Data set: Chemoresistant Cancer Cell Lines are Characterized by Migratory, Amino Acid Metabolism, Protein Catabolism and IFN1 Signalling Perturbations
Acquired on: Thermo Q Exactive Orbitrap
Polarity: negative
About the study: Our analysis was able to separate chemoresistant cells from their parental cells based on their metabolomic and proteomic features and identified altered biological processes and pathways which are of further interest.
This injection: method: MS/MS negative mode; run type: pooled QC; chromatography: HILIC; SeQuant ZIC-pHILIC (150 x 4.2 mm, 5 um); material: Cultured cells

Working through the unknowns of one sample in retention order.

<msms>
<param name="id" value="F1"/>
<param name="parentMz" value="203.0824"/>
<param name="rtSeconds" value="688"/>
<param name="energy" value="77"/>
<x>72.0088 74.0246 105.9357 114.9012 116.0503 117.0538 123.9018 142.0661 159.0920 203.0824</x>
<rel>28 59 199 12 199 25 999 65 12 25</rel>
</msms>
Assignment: Composition C11H11N2O2-; not identified further. Some main peaks are unassigned, so the spectrum may be mixed. The spectrum may be mixed.

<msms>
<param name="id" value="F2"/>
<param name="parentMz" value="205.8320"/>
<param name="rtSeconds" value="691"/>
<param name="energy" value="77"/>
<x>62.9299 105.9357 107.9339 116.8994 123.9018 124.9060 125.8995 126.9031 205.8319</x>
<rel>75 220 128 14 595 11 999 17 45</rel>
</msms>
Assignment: Reads as inorganic or metal-containing ion.

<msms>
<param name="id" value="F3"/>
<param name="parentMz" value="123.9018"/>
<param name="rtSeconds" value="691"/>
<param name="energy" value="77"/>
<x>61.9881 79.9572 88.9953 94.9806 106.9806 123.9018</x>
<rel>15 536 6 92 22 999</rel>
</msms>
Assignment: Reads as inorganic or metal-containing ion.

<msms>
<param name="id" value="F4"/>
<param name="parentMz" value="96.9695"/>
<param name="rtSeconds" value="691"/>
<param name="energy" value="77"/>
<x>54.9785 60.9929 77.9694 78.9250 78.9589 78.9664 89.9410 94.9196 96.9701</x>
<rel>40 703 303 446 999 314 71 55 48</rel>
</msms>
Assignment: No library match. Formula: undetermined. Losses from the precursor: H2O to 78.9589, HCl to 60.9929.

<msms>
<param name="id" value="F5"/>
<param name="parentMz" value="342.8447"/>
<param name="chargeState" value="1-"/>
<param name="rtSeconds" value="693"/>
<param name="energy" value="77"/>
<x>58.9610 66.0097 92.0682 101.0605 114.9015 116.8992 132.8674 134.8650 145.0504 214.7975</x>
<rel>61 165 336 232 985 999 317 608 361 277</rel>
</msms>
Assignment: Reads as inorganic or metal-containing ion.

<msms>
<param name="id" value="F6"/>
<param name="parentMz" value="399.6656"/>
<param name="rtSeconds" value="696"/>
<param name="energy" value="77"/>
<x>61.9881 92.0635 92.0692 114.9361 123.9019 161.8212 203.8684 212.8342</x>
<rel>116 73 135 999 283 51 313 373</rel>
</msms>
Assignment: Reads as inorganic or metal-containing ion.

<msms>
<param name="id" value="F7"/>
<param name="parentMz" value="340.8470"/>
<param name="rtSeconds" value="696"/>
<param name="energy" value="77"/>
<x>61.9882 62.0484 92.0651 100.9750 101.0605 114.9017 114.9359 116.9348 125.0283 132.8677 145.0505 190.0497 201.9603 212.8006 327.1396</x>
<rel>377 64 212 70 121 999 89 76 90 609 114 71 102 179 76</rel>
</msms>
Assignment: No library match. Formula: undetermined.

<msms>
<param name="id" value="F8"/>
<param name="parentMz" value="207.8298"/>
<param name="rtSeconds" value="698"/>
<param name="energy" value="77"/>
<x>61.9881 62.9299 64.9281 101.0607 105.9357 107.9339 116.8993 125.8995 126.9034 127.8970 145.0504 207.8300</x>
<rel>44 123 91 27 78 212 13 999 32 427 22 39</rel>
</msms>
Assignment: Reads as inorganic or metal-containing ion.

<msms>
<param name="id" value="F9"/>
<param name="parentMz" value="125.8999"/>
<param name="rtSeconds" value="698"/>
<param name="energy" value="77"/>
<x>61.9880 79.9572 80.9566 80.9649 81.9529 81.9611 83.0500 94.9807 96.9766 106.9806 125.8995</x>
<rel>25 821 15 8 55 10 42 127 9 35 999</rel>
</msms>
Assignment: Reads as inorganic or metal-containing ion.

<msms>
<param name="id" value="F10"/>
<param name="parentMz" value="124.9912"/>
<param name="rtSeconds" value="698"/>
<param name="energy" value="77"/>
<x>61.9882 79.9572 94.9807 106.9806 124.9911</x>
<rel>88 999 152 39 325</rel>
<annotation>"" "" "CH3O3S- (CH2O lost)" "" "C2H5O4S- precursor"</annotation>
</msms>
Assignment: [M-H]- of C2H6O4S, probably Isethionic acid, O=S(=O)(O)CCO. Likely class: Organic sulfonic acids and derivatives.
Chance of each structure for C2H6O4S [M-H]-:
  Isethionic acid, O=S(=O)(O)CCO: 89%
  other: 11%

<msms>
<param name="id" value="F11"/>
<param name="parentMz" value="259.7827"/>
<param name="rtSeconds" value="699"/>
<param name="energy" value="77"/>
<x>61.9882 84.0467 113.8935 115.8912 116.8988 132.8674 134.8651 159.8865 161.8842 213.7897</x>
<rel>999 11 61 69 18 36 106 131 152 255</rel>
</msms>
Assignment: Reads as inorganic or metal-containing ion.

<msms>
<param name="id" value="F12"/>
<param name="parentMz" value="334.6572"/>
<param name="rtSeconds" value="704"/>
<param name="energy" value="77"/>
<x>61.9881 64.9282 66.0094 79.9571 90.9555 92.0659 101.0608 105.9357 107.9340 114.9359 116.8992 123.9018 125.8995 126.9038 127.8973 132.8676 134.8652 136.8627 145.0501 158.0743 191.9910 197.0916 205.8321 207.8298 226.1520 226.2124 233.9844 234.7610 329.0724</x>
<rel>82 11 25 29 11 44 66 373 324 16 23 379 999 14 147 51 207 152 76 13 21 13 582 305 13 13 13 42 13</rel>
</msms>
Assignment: Reads as inorganic or metal-containing ion. The spectrum may be mixed.

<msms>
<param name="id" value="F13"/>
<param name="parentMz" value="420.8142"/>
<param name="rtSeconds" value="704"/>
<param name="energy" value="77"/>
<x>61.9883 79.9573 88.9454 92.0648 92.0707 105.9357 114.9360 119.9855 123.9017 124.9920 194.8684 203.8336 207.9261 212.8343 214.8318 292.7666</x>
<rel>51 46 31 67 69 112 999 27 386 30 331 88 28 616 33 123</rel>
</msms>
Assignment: Reads as inorganic or metal-containing ion.

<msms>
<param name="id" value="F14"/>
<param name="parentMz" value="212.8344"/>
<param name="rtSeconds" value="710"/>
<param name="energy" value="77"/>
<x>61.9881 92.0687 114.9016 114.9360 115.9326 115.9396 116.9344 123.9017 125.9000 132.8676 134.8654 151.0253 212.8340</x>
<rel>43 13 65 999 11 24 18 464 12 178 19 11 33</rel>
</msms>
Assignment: Reads as inorganic or metal-containing ion.

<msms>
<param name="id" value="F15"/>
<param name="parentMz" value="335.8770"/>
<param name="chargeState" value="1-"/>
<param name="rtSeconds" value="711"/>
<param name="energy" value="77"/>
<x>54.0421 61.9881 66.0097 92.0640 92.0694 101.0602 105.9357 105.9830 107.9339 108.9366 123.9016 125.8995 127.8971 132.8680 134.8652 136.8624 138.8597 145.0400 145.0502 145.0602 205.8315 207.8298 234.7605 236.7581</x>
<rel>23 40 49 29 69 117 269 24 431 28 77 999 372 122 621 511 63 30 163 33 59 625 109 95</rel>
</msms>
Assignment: Reads as inorganic or metal-containing ion.
